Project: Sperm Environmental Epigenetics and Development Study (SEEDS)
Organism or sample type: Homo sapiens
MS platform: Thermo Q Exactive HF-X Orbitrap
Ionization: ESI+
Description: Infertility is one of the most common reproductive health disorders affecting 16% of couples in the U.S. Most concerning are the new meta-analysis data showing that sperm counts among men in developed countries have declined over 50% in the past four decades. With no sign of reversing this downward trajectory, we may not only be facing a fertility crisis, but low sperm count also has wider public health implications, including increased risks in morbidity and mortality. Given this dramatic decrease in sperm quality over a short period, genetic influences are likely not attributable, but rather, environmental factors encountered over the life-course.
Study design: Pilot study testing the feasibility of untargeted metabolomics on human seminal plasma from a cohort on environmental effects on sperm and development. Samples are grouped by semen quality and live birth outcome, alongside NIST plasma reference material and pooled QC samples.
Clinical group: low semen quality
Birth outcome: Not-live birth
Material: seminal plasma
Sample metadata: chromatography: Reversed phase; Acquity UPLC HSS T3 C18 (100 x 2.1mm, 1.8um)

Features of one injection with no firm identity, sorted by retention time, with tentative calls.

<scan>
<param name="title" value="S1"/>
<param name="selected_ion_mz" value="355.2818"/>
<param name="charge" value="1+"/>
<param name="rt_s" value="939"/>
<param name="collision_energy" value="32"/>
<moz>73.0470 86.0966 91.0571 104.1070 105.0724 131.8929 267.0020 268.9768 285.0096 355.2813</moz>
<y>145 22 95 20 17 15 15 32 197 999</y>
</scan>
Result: Likely siloxane background ion.

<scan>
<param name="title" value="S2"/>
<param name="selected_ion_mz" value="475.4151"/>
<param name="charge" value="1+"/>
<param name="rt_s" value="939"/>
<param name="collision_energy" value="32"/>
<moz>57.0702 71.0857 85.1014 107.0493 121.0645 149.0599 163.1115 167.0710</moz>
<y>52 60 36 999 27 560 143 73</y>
<ion>"C4H9+" "C5H11+" "" "C7H7O+" "" "C9H9O2+" "C11H15O+" "C9H11O3+"</ion>
</scan>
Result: Likely octadecyl 3-(3-tert-butyl-4-hydroxyphenyl)propanoate, CCCCCCCCCCCCCCCCCCOC(=O)CCc1ccc(O)c(C(C)(C)C)c1 or a close isomer (C31H54O3, [M+H]+). Likely class: Fatty Acyls.
Possible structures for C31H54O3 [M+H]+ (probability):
- 71% octadecyl 3-(3-tert-butyl-4-hydroxyphenyl)propanoate, CCCCCCCCCCCCCCCCCCOC(=O)CCc1ccc(O)c(C(C)(C)C)c1
- 4% tetradecyl 3-(3,5-ditert-butyl-4-hydroxyphenyl)propanoate, CCCCCCCCCCCCCCOC(=O)CCc1cc(C(C)(C)C)c(O)c(C(C)(C)C)c1
- 25% other

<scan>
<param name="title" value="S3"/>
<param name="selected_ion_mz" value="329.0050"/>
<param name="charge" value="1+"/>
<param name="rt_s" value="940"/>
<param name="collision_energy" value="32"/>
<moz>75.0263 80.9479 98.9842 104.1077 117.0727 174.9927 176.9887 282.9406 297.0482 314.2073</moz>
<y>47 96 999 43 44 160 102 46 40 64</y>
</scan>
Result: Likely inorganic or metal-containing ion.

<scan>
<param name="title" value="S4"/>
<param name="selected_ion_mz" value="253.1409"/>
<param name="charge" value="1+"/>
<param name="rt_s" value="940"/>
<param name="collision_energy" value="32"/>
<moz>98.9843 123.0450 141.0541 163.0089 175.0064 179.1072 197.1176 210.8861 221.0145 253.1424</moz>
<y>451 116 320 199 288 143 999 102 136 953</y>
<ion>"" "C7H7O2+" "C7H9O3+" "" "" "C11H15O2+" "C11H17O3+" "" "" "C12H22NaO4+ precursor"</ion>
</scan>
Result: Best ion formula, uncertain: C12H22NaO4+. The spectrum may be mixed.
Possible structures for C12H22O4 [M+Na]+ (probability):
- 39% Dodecanedioic acid, O=C(O)CCCCCCCCCCC(=O)O
- 61% other

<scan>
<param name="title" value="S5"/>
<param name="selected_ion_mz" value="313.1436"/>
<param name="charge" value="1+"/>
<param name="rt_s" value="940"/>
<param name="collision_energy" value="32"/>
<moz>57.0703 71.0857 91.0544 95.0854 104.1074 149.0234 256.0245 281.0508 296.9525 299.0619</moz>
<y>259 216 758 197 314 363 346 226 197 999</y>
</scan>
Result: Fragments with one fitting formula: 104.1074 C5H14NO+, 95.0854 C7H11+, 91.0544 C7H7+, 71.0857 C5H11+, 57.0703 C4H9+. Commonly read as 104.1074 (choline), 91.0544 (benzyl or tropylium), though other structures fit. No confident formula. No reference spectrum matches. The spectrum may be mixed.

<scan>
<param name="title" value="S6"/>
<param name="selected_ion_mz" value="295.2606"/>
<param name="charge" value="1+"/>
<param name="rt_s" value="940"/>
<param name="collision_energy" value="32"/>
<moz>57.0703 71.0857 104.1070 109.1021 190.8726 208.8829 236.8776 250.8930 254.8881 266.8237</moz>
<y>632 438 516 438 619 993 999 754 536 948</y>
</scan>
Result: Likely inorganic or metal-containing ion. A better scan would help confirm this.

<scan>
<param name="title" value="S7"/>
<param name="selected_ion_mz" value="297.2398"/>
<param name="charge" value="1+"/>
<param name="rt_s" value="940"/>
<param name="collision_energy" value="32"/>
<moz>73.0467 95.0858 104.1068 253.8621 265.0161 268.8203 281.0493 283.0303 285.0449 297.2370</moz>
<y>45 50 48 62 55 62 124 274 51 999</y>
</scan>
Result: Fragments with one fitting formula: 104.1068 C5H14NO+, 95.0858 C7H11+. Commonly read as 104.1068 (choline), though other structures fit. No confident formula. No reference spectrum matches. The spectrum may be mixed.

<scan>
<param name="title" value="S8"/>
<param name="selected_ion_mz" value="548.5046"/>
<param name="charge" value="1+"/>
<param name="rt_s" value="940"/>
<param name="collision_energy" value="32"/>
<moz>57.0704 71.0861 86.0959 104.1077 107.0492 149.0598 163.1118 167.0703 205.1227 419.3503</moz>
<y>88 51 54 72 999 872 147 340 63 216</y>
<ion>"C4H9+" "C5H11+" "" "" "C7H7O+" "C9H9O2+" "C11H15O+" "C9H11O3+" "C13H17O2+" ""</ion>
</scan>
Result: Likely Irganox 1076, CCCCCCCCCCCCCCCCCCOC(=O)CCc1cc(C(C)(C)C)c(O)c(C(C)(C)C)c1 or a close isomer (C35H62O3, [M+NH4]+). Likely class: Fatty Acyls.
Possible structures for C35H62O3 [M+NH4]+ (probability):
- 82% Irganox 1076, CCCCCCCCCCCCCCCCCCOC(=O)CCc1cc(C(C)(C)C)c(O)c(C(C)(C)C)c1
- 18% other

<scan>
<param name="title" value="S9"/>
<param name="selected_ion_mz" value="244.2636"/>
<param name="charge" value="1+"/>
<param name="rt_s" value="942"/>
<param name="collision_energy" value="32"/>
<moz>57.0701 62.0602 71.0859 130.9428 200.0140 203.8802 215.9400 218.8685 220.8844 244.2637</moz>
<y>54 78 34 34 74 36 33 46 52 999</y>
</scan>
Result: Likely formula C15H33NO ([M+H]+, ion C15H34NO+).

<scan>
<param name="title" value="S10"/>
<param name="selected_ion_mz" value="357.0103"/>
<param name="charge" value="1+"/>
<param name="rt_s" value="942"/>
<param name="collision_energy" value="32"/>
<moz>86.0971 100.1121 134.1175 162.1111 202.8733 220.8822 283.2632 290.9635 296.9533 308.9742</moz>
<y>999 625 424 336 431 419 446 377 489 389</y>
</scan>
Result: Likely inorganic or metal-containing ion. A better scan would help confirm this.

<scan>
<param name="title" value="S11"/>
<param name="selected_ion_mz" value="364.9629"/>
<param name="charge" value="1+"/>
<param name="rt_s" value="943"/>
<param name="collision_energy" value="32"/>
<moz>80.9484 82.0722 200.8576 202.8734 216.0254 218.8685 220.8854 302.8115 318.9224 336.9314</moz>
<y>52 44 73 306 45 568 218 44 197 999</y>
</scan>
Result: Likely inorganic or metal-containing ion. The spectrum may be mixed.

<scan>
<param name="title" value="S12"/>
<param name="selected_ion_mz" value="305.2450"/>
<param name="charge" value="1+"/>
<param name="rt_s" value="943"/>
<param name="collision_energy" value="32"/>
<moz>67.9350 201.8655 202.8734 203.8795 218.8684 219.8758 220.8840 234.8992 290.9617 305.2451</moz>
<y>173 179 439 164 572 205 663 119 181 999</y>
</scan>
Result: The ion is C18H34NaO2+. This ion alone may not settle the call. Much of the strong signal is not assigned to this ion. The spectrum may be mixed.

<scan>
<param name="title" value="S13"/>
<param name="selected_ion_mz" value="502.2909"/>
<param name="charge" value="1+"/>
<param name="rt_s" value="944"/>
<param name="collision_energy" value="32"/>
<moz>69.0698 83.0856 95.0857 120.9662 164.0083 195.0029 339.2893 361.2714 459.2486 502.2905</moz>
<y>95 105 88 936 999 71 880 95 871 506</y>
<ion>"C5H9+" "C6H11+" "C7H11+" "" "C2H8NNaO4P+" "C3H9NaO6P+" "C21H39O3+" "C21H38NaO3+" "C21H41NaO7P+" "C23H46NNaO7P+ precursor"</ion>
</scan>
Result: Likely formula C23H46NO7P ([M+Na]+, ion C23H46NNaO7P+). Likely class: Glycerophospholipids.

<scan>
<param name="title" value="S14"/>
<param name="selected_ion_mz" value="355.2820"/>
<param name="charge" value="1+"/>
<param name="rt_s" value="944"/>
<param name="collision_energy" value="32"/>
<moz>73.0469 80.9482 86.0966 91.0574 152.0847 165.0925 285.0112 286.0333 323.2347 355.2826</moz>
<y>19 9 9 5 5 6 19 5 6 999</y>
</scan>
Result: Likely siloxane background ion.

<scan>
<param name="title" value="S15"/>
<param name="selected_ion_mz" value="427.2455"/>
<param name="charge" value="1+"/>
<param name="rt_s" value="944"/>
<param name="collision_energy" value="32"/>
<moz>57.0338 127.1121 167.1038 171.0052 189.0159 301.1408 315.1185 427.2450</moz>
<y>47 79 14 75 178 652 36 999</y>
<ion>"C3H5O+" "C8H15O+" "" "" "C8H6NaO4+" "C16H22NaO4+" "" "C24H36NaO5+ precursor"</ion>
</scan>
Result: Likely formula C24H36O5 ([M+Na]+, ion C24H36NaO5+). Likely class: Benzene and substituted derivatives.
Possible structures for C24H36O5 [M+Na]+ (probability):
- 11% 2-O-octanoyl 1-O-octyl benzene-1,2-dicarboxylate, CCCCCCCCOC(=O)c1ccccc1C(=O)OC(=O)CCCCCCC
- 6% CCCCC(CC)COC(=O)c1ccccc1C(=O)OCC(CC)CCC(C)=O (in silico)
- 83% other

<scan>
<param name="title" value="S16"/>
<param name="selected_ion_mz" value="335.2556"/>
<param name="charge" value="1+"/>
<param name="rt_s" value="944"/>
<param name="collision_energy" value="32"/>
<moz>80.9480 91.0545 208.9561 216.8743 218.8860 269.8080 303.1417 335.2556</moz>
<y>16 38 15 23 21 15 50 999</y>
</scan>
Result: Best ion formula, uncertain: C19H36NaO3+. This ion alone may not settle the call. The spectrum may be mixed.

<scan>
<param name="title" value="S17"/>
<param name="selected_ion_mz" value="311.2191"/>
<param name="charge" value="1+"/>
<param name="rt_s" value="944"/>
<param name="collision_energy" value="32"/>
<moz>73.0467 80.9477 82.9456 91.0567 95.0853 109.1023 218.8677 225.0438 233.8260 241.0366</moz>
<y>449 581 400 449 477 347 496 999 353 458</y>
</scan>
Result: Best ion formula, uncertain: C16H32NaO4+. A better scan would help confirm this. The spectrum may be mixed.

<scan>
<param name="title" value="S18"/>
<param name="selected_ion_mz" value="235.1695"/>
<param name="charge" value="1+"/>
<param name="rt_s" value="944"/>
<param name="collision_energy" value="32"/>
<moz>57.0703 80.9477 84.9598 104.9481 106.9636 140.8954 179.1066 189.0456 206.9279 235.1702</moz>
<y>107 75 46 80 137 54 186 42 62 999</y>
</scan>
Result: The ion is C15H23O2+. A better scan would help confirm this. The spectrum may be mixed.

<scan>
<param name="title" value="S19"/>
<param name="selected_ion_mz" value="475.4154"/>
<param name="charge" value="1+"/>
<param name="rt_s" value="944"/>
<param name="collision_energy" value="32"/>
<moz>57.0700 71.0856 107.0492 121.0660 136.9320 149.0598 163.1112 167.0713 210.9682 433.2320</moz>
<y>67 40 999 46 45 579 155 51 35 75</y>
<ion>"C4H9+" "" "C7H7O+" "" "" "C9H9O2+" "C11H15O+" "C9H11O3+" "" ""</ion>
</scan>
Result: Likely octadecyl 3-(3-tert-butyl-4-hydroxyphenyl)propanoate, CCCCCCCCCCCCCCCCCCOC(=O)CCc1ccc(O)c(C(C)(C)C)c1 or a close isomer (C31H54O3, [M+H]+). Likely class: Fatty Acyls.
Possible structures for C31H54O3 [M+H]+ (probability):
- 71% octadecyl 3-(3-tert-butyl-4-hydroxyphenyl)propanoate, CCCCCCCCCCCCCCCCCCOC(=O)CCc1ccc(O)c(C(C)(C)C)c1
- 4% tetradecyl 3-(3,5-ditert-butyl-4-hydroxyphenyl)propanoate, CCCCCCCCCCCCCCOC(=O)CCc1cc(C(C)(C)C)c(O)c(C(C)(C)C)c1
- 25% other

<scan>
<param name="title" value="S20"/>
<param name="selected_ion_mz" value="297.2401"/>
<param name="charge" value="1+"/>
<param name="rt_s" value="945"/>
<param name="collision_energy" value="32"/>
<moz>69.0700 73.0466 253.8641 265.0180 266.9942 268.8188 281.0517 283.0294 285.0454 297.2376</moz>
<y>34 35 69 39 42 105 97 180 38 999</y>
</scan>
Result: Fragments with one fitting formula: 69.0700 C5H9+. No confident formula. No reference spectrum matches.

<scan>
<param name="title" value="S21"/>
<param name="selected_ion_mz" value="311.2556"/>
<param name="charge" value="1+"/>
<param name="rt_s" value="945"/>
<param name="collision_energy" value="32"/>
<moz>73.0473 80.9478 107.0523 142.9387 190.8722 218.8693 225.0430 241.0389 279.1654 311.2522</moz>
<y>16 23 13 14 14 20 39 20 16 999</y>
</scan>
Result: No confident formula. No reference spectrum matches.

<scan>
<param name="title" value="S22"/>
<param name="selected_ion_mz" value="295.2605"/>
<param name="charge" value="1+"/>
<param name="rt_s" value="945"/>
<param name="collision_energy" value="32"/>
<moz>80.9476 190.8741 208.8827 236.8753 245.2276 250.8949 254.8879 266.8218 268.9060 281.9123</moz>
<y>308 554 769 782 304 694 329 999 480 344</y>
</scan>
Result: Likely inorganic or metal-containing ion. The spectrum may be mixed.

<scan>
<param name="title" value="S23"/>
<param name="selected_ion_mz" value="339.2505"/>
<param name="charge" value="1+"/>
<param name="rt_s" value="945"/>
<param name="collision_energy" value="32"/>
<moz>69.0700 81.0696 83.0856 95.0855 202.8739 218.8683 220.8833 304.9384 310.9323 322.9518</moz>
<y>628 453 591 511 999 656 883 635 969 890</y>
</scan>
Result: Best ion formula, uncertain: C18H36NaO4+. This ion alone may not settle the call. The spectrum may be mixed.

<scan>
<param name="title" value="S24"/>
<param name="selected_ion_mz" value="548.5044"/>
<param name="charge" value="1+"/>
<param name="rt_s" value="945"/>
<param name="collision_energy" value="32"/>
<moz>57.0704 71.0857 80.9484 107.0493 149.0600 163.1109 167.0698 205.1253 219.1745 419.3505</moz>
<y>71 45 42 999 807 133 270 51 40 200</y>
<ion>"C4H9+" "C5H11+" "" "C7H7O+" "C9H9O2+" "" "C9H11O3+" "" "" ""</ion>
</scan>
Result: Likely Irganox 1076, CCCCCCCCCCCCCCCCCCOC(=O)CCc1cc(C(C)(C)C)c(O)c(C(C)(C)C)c1 or a close isomer (C35H62O3, [M+NH4]+). Likely class: Fatty Acyls.
Possible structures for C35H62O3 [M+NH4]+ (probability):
- 83% Irganox 1076, CCCCCCCCCCCCCCCCCCOC(=O)CCc1cc(C(C)(C)C)c(O)c(C(C)(C)C)c1
- 17% other

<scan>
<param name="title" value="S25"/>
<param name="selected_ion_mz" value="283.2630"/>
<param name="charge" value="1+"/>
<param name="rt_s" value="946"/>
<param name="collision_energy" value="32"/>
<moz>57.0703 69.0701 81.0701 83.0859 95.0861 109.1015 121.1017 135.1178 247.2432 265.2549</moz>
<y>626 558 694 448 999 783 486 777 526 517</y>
<ion>"C4H9+" "C5H9+" "C6H9+" "C6H11+" "C7H11+" "C8H13+" "C9H13+" "C10H15+" "C18H31+" ""</ion>
</scan>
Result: Likely formula C18H34O2 ([M+H]+, ion C18H35O2+). The spectrum may be mixed.

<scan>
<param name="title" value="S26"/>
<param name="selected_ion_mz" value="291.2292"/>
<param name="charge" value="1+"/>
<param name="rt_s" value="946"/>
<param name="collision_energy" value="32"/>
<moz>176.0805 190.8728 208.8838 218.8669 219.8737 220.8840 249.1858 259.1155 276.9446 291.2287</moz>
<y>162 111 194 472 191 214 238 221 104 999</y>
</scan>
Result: The ion is C17H32NaO2+. This ion alone may not settle the call. The spectrum may be mixed.

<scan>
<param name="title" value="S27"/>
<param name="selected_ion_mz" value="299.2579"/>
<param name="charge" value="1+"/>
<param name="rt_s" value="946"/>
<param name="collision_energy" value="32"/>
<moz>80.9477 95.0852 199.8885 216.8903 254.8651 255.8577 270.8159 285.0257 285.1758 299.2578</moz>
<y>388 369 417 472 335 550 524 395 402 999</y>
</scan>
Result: Best ion formula, uncertain: C18H35O3+. Much of the strong signal is not assigned to this ion.

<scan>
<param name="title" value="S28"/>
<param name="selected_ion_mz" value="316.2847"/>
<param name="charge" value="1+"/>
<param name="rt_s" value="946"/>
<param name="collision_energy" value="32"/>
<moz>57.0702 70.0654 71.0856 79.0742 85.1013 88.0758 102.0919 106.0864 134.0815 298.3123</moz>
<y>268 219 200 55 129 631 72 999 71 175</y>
<ion>"C4H9+" "C4H8N+" "C5H11+" "" "C6H13+" "C4H10NO+" "C5H12NO+" "C4H12NO2+" "C5H12NO3+" ""</ion>
</scan>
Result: Likely formula C18H37NO3 ([M+H]+, ion C18H38NO3+). The spectrum may be mixed.
Possible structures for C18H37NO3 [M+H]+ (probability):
- 25% N,N-bis(2-hydroxyethyl)tetradecanamide, CCCCCCCCCCCCCC(=O)N(CCO)CCO
- 75% other

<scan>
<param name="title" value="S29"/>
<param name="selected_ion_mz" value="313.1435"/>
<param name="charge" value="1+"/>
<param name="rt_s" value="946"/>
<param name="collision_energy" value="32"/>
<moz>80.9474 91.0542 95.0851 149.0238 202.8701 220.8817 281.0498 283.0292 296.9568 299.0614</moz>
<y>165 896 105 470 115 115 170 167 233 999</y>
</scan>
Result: Fragments with one fitting formula: 95.0851 C7H11+, 91.0542 C7H7+. Commonly read as 91.0542 (benzyl or tropylium), though other structures fit. No confident formula. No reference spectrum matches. The spectrum may be mixed.

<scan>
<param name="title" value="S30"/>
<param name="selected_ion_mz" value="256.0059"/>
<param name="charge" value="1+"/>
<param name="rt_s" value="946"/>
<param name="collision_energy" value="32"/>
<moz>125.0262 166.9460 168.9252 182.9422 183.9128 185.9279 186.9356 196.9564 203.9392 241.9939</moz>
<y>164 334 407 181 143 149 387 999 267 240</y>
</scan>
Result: Likely inorganic or metal-containing ion.

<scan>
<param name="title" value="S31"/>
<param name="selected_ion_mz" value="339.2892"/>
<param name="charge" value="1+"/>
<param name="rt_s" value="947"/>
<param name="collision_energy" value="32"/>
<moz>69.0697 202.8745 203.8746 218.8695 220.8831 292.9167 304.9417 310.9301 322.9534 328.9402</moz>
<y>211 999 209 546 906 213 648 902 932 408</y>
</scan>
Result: The ion is C21H39O3+. A better scan would help confirm this. Much of the strong signal is not assigned to this ion. The spectrum may be mixed.

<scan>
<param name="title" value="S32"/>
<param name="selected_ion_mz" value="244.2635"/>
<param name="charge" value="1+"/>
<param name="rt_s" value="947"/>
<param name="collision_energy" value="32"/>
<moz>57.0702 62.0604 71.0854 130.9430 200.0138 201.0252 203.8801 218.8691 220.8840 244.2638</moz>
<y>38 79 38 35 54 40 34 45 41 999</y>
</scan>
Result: Likely formula C15H33NO ([M+H]+, ion C15H34NO+).

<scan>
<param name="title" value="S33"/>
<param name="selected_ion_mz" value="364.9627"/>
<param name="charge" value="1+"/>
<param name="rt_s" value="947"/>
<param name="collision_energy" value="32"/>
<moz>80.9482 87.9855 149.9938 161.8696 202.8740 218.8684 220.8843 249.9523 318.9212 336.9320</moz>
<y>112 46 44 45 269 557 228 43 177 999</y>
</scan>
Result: Likely inorganic or metal-containing ion.

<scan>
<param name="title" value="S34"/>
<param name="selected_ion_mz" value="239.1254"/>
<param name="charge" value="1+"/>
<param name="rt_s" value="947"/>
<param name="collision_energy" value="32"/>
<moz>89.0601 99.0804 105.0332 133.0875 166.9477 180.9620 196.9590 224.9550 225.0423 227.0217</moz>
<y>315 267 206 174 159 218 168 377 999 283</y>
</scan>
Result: Likely metal adduct ion. The spectrum may be mixed.
